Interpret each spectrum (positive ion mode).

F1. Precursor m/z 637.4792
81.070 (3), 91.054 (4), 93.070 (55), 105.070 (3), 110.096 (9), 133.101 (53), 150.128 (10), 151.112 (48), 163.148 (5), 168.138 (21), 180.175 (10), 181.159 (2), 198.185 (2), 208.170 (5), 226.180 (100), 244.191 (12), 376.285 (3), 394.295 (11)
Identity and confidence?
Candidate ion formulas, none certain: C36H65N2O7+, score 0.68. Assuming C36H65N2O7+: peaks explained: 394.295 C23H40NO4+, 244.191 C13H26NO3+, 226.180 C13H24NO2+, 208.170 C13H22NO+, 180.175 C12H22N+, 168.138 C10H18NO+, 163.148 C12H19+, 151.112 C10H15O+, 150.128 C10H16N+, 133.101 C10H13+, 110.096 C7H12N+, 93.070 C7H9+. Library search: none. Retention 10.0 min.

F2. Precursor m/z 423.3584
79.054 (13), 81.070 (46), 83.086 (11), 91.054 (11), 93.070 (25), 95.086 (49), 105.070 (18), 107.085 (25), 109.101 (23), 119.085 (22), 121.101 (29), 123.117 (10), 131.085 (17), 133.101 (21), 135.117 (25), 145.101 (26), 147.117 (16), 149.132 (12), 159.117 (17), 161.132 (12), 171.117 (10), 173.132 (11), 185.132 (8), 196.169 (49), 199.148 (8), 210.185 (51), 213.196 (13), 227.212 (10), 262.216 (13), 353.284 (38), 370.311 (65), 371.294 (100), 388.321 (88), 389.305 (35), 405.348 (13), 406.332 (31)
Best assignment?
Neutral losses: NH3 to 406.332, H2O to 405.348, H2O + NH3 to 388.321. Candidate ion formulas, none certain: C25H47N2O3+, score 0.97. The first would be C25H46N2O3 as [M+H]+. Assuming C25H47N2O3+: main product ions: 406.332 C25H44NO3+, 405.348 C25H45N2O2+, 388.321 C25H42NO2+, 370.311 C25H40NO+, 262.216 C17H28NO+, 227.212 C13H27N2O+, 213.196 C12H25N2O+, 210.185 C13H24NO+, 199.148 C15H19+, 196.169 C12H22NO+, 185.132 C14H17+, 173.132 C13H17+, 171.117 C13H15+, 161.132 C12H17+, 159.117 C12H15+, 149.132 C11H17+, 147.117 C11H15+, 145.101 C11H13+, 135.117 C10H15+, 133.101 C10H13+, 131.085 C10H11+, 123.117 C9H15+, 119.085 C9H11+, 109.101 C8H13+, 107.085 C8H11+, 105.070 C8H9+, 95.086 C7H11+, 93.070 C7H9+, 91.054 C7H7+, 83.086 C6H11+, 81.070 C6H9+, 79.054 C6H7+. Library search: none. Retention 10.1 min.

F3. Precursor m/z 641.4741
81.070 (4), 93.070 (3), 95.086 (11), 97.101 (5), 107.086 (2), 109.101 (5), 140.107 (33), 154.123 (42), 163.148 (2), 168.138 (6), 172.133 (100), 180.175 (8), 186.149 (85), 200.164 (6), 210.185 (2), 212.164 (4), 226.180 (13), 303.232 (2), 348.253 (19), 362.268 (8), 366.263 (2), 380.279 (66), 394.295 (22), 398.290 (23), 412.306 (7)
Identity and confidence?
Best ion formula, uncertain: C35H65N2O8+. (p = 0.84). Retention 10.1 min.
Peak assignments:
  m/z 412.306 C23H42NO5+
  m/z 398.290 C22H40NO5+
  m/z 394.295 C23H40NO4+
  m/z 380.279 C22H38NO4+
  m/z 362.268 C22H36NO3+
  m/z 348.253 C21H34NO3+
  m/z 226.180 C13H24NO2+
  m/z 212.164 C12H22NO2+
  m/z 200.164 C11H22NO2+
  m/z 186.149 C10H20NO2+
  m/z 180.175 C12H22N+
  m/z 172.133 C9H18NO2+
  m/z 168.138 C10H18NO+
  m/z 154.123 C9H16NO+
  m/z 140.107 C8H14NO+
  m/z 109.101 C8H13+
  m/z 97.101 C7H13+
  m/z 95.086 C7H11+

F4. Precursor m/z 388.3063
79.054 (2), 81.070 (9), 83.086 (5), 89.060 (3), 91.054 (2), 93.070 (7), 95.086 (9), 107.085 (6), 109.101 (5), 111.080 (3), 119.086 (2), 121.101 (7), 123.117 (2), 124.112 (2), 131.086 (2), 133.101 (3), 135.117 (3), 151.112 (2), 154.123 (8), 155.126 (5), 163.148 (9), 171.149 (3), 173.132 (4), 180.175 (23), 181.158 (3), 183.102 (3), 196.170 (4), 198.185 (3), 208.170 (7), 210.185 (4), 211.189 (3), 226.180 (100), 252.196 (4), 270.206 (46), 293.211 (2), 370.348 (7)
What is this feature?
Candidate ion formulas, none certain: C21H42NO5+, score 0.75. Assuming C21H42NO5+: main product ions: 270.206 C15H28NO3+, 226.180 C13H24NO2+, 210.185 C13H24NO+, 208.170 C13H22NO+, 196.170 C12H22NO+, 180.175 C12H22N+, 163.148 C12H19+, 154.123 C9H16NO+, 109.101 C8H13+, 107.085 C8H11+, 95.086 C7H11+, 93.070 C7H9+, 83.086 C6H11+, 81.070 C6H9+. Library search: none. Retention 10.1 min.

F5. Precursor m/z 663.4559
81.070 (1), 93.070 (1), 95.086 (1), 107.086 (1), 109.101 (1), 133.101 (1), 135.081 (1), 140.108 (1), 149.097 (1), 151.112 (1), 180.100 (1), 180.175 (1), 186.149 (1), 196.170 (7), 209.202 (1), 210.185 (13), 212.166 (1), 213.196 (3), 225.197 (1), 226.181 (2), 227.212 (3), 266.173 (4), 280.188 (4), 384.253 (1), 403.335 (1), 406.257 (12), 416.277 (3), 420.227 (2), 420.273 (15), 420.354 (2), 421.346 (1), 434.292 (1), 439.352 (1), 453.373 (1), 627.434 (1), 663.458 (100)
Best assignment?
Best ion formula, uncertain: C35H64N2NaO8+. This ion alone may not settle the call. (p = 0.78). Retention 10.2 min.
Peak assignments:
  m/z 663.458 C35H64N2NaO8+ precursor
  m/z 416.277 C23H39NNaO4+
  m/z 406.257 C21H37NNaO5+
  m/z 280.188 C14H27NNaO3+
  m/z 266.173 C13H25NNaO3+
  m/z 227.212 C13H27N2O+
  m/z 213.196 C12H25N2O+
  m/z 210.185 C13H24NO+
  m/z 196.170 C12H22NO+
  m/z 180.175 C12H22N+
  m/z 180.100 C8H15NNaO2+
  m/z 149.097 C10H13O+
  m/z 133.101 C10H13+
  m/z 93.070 C7H9+
  m/z 81.070 C6H9+

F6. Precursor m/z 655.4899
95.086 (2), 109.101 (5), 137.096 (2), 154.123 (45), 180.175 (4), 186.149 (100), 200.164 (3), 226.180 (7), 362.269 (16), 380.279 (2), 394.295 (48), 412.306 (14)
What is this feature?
By mass alone: 154.123 C9H16NO+, 109.101 C8H13+. Candidate ion formulas, none certain: C36H67N2O8+, score 0.33. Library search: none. Retention 10.2 min.

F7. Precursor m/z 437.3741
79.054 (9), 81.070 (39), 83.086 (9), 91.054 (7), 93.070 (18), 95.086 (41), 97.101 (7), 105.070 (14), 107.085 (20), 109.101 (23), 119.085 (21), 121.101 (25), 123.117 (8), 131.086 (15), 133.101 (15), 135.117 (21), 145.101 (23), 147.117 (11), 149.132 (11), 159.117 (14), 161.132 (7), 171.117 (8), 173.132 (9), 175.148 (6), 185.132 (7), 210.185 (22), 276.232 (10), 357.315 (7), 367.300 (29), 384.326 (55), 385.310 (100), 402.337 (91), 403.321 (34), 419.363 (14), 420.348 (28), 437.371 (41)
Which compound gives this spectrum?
Best ion formula, uncertain: C26H49N2O3+. A better scan would help confirm this. (p = 0.89). Retention 10.3 min.
Peak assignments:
  m/z 437.371 C26H49N2O3+ precursor
  m/z 420.348 C26H46NO3+
  m/z 419.363 C26H47N2O2+
  m/z 402.337 C26H44NO2+
  m/z 384.326 C26H42NO+
  m/z 357.315 C25H41O+
  m/z 276.232 C18H30NO+
  m/z 210.185 C13H24NO+
  m/z 185.132 C14H17+
  m/z 175.148 C13H19+
  m/z 173.132 C13H17+
  m/z 171.117 C13H15+
  m/z 161.132 C12H17+
  m/z 159.117 C12H15+
  m/z 149.132 C11H17+
  m/z 147.117 C11H15+
  m/z 145.101 C11H13+
  m/z 135.117 C10H15+
  m/z 133.101 C10H13+
  m/z 131.086 C10H11+
  m/z 123.117 C9H15+
  m/z 119.085 C9H11+
  m/z 109.101 C8H13+
  m/z 107.085 C8H11+
  m/z 105.070 C8H9+
  m/z 97.101 C7H13+
  m/z 95.086 C7H11+
  m/z 93.070 C7H9+
  m/z 91.054 C7H7+
  m/z 83.086 C6H11+
  m/z 81.070 C6H9+
  m/z 79.054 C6H7+

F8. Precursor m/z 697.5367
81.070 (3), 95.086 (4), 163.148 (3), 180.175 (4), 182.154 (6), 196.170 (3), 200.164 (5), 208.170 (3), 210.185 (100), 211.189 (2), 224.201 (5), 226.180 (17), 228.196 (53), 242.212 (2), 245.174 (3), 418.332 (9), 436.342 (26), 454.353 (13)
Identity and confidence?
Candidate ion formulas, none certain: C39H73N2O8+, score 0.74. Assuming C39H73N2O8+: fragment formulas: 454.353 C26H48NO5+, 436.342 C26H46NO4+, 418.332 C26H44NO3+, 228.196 C13H26NO2+, 226.180 C13H24NO2+, 224.201 C14H26NO+, 210.185 C13H24NO+, 200.164 C11H22NO2+, 182.154 C11H20NO+. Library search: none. Retention 10.3 min.

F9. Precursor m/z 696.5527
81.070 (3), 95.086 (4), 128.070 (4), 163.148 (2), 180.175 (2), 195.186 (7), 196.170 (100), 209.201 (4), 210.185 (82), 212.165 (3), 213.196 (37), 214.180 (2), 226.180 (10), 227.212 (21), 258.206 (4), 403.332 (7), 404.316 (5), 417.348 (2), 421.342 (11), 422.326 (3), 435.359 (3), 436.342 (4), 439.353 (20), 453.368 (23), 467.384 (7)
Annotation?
Candidate ion formulas, none certain: C39H74N3O7+, score 0.10. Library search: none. Retention 10.4 min.

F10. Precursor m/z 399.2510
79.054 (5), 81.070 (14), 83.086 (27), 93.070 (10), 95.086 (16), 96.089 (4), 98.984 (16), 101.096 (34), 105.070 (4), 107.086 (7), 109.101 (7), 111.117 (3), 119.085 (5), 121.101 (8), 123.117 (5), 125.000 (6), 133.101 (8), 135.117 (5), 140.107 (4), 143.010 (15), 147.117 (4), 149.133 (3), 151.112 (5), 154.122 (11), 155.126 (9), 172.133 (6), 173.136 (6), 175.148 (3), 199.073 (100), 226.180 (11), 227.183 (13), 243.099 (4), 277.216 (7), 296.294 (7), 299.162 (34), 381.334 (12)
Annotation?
Likely Tri(butoxyethyl)phosphate, CCCCOCCOP(=O)(OCCOCCCC)OCCOCCCC (C18H39O7P, [M+H]+). Class: Organic phosphoric acids and derivatives. (p = 0.86). Retention 10.5 min.
Peak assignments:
  m/z 299.162 C12H28O6P+ (piece *OP(=O)(OCCOCCCC)OCCOCCCC)
  m/z 199.073 C6H16O5P+
  m/z 151.112 C10H15O+
  m/z 147.117 C11H15+
  m/z 143.010 C2H8O5P+
  m/z 135.117 C10H15+
  m/z 133.101 C10H13+
  m/z 125.000 C2H6O4P+
  m/z 123.117 C9H15+
  m/z 119.085 C9H11+
  m/z 109.101 C8H13+
  m/z 107.086 C8H11+
  m/z 105.070 C8H9+
  m/z 101.096 C6H13O+ (piece *CCOCCCC)
  m/z 98.984 H4O4P+
  m/z 95.086 C7H11+
  m/z 93.070 C7H9+
  m/z 83.086 C6H11+
  m/z 81.070 C6H9+
  m/z 79.054 C6H7+
Chance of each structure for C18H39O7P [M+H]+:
  0.86 Tri(butoxyethyl)phosphate, CCCCOCCOP(=O)(OCCOCCCC)OCCOCCCC
  0.14 none of these

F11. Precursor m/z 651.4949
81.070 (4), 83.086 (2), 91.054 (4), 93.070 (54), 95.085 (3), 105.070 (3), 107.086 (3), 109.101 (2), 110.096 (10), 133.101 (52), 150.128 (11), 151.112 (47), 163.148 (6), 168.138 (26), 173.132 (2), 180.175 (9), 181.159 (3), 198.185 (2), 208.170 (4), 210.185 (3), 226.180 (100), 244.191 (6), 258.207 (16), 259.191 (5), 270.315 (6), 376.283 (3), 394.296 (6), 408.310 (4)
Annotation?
Candidate ion formulas, none certain: C37H67N2O7+, score 0.71. Assuming C37H67N2O7+: fragment formulas: 394.296 C23H40NO4+, 270.315 C18H40N+, 259.191 C14H27O4+, 258.207 C14H28NO3+, 244.191 C13H26NO3+, 226.180 C13H24NO2+, 208.170 C13H22NO+, 180.175 C12H22N+, 168.138 C10H18NO+, 163.148 C12H19+, 151.112 C10H15O+, 150.128 C10H16N+, 133.101 C10H13+, 110.096 C7H12N+, 93.070 C7H9+, 81.070 C6H9+. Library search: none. Retention 10.5 min.

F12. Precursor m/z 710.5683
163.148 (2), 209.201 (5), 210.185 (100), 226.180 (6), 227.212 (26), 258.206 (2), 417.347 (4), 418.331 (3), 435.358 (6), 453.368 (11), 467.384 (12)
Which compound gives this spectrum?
Candidate ion formulas, none certain: C40H76N3O7+, score 0.10. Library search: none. Retention 10.5 min.

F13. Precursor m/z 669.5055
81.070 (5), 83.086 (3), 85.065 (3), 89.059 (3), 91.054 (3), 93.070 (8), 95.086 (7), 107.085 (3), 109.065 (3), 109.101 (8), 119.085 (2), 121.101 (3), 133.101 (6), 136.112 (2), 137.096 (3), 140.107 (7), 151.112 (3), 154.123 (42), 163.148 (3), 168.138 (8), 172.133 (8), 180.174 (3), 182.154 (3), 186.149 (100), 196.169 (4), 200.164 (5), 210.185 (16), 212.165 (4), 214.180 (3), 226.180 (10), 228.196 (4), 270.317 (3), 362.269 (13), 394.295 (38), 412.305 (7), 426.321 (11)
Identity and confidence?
Candidate ion formulas, none certain: C37H69N2O8+, score 0.71. Assuming C37H69N2O8+: main product ions: 426.321 C24H44NO5+, 412.305 C23H42NO5+, 394.295 C23H40NO4+, 362.269 C22H36NO3+, 228.196 C13H26NO2+, 226.180 C13H24NO2+, 212.165 C12H22NO2+, 210.185 C13H24NO+, 200.164 C11H22NO2+, 196.169 C12H22NO+, 186.149 C10H20NO2+, 172.133 C9H18NO2+, 168.138 C10H18NO+, 154.123 C9H16NO+, 140.107 C8H14NO+, 133.101 C10H13+, 109.101 C8H13+, 95.086 C7H11+, 93.070 C7H9+, 81.070 C6H9+. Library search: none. Retention 10.7 min.

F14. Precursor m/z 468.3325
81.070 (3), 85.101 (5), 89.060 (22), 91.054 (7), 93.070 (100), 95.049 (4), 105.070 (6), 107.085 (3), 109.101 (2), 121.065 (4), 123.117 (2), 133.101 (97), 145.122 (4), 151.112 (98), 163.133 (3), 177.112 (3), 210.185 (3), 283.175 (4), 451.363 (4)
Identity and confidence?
Best ion formula, uncertain: C26H46NO6+. (p = 0.51). Retention 10.7 min.
Peak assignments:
  m/z 151.112 C10H15O+
  m/z 133.101 C10H13+
  m/z 105.070 C8H9+
  m/z 93.070 C7H9+
  m/z 91.054 C7H7+
  m/z 85.101 C6H13+

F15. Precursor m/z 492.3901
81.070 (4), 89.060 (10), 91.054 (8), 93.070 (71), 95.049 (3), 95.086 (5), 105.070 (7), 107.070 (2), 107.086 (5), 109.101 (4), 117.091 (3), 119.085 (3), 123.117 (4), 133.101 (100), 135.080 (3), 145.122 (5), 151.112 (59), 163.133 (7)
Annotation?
C26H54NO7+; most likely C26H50O7 as [M+NH4]+. No structure assigned. (p = 0.72). Retention 10.7 min.
Peak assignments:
  m/z 163.133 C8H19O3+
  m/z 151.112 C10H15O+
  m/z 145.122 C8H17O2+
  m/z 133.101 C10H13+
  m/z 123.117 C9H15+
  m/z 107.086 C8H11+
  m/z 105.070 C8H9+
  m/z 95.086 C7H11+
  m/z 93.070 C7H9+
  m/z 91.054 C7H7+

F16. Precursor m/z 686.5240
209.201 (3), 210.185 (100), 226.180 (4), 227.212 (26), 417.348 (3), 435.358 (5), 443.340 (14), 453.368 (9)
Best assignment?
Candidate ion formulas, none certain: C37H73N3O6P+, score 0.08. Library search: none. Retention 10.7 min.

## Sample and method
Source given for the study: environmental samples
MS platform: Q Exactive
Preparation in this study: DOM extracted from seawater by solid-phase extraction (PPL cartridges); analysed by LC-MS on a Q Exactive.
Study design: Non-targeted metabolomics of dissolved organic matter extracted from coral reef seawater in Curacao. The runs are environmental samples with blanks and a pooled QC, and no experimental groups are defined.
Method: Q Exactive LC-MS
Setting: coral reef
Extract: solid-phase extraction (PPL)
Material: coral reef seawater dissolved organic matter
Study: DOM - Curacao Coral Reef
Repository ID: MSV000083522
